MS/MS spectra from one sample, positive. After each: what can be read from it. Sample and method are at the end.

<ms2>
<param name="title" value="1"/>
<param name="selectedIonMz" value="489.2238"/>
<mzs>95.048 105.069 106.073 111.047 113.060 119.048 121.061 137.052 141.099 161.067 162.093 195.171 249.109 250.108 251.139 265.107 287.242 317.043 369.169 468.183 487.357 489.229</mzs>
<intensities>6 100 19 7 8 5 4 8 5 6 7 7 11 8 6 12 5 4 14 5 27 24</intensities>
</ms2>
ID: Ion formula probably C30H33O6+. Another ion of the same compound would help confirm this. Observed at 6.9 min.
Assigned peaks: 95.048 C6H7O+ | 105.069 C8H9+ | 113.060 C6H9O2+ | 265.107 C14H17O5+ | 369.169 C22H25O5+ | 489.229 C30H33O6+ (precursor)

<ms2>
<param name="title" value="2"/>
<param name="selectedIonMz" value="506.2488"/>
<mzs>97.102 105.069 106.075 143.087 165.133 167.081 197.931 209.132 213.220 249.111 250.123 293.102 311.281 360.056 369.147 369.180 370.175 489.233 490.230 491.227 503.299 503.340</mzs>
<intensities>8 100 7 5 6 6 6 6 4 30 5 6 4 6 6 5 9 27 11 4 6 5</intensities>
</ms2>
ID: Ion C30H36NO6+, likely [M+NH4]+ of C30H32O6; structure open. This scan alone may not settle the call. Observed at 6.9 min.
Chance of each structure for C30H32O6 [M+NH4]+: Cc1ccc(C2OCC(C3OC(c4ccc(C)cc4)OC4COC(c5ccc(C)cc5)OC43)O2)cc1 (16%) | other (84%)
Assigned peaks: 97.102 C7H13+ | 105.069 C8H9+ | 209.132 C16H17+ | 249.111 C14H17O4+ | 250.123 C17H16NO+ | 293.102 C15H17O6+

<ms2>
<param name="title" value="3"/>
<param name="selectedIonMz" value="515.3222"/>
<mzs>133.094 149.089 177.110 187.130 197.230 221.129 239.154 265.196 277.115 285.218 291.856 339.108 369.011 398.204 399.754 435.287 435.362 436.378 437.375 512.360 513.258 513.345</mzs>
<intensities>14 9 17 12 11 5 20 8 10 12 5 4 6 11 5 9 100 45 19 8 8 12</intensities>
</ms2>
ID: Ion formula probably C24H51O9S+. This scan alone may not settle the call. Much of the strong signal is not assigned to this ion. Observed at 6.8 min.

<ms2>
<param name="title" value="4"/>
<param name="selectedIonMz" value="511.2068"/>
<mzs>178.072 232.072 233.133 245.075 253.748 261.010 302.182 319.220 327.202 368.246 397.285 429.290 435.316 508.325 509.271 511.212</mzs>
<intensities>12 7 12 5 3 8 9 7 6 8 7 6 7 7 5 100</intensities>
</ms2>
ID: Ion formula probably C30H32NaO6+. Another ion of the same compound would help confirm this. Observed at 6.9 min.

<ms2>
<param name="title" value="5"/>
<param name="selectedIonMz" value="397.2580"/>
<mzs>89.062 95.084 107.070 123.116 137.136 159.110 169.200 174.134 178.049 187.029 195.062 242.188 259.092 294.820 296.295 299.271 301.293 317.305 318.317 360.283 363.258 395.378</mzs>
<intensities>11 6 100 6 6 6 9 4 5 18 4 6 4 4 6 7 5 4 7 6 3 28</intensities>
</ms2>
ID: Ion C19H41O6S+, likely [M+H]+ of C19H40O6S; structure open. This scan alone may not settle the call. Observed at 7.0 min.
Chance of each structure for C19H40O6S [M+H]+: 2-(2-pentadecoxyethoxy)ethyl hydrogen sulfate, CCCCCCCCCCCCCCCOCCOCCOS(=O)(=O)O (43%) | other (57%)
Assigned peaks: 107.070 C4H11O3+ | 123.116 C9H15+ | 317.305 C19H41O3+ (SO3 lost)

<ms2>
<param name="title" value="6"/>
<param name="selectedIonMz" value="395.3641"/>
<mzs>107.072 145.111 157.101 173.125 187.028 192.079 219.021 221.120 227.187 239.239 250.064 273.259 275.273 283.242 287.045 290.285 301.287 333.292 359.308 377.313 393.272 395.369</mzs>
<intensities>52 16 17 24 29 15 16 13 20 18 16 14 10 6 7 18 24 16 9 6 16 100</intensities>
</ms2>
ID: Ion formula probably C29H47+. This scan alone may not settle the call. Much of the strong signal is not assigned to this ion. Observed at 7.0 min.

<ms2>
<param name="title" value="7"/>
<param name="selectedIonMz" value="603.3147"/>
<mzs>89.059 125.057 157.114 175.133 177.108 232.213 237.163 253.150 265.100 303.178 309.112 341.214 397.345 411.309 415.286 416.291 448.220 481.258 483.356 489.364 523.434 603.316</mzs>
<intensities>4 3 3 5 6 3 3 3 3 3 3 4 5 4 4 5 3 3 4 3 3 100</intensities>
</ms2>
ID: Fragments with one fitting formula: 89.059 C4H9O2+. No formula scored well. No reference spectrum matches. Observed at 6.8 min.

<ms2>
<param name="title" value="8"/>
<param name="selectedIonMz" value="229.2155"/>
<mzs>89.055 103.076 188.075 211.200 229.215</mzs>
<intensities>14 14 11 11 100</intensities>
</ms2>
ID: Ion C14H29O2+, likely [M+H]+ of C14H28O2; structure open. Observed at 6.9 min.

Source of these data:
Sample origin: Homo sapiens
Instrument: maXis
Preparation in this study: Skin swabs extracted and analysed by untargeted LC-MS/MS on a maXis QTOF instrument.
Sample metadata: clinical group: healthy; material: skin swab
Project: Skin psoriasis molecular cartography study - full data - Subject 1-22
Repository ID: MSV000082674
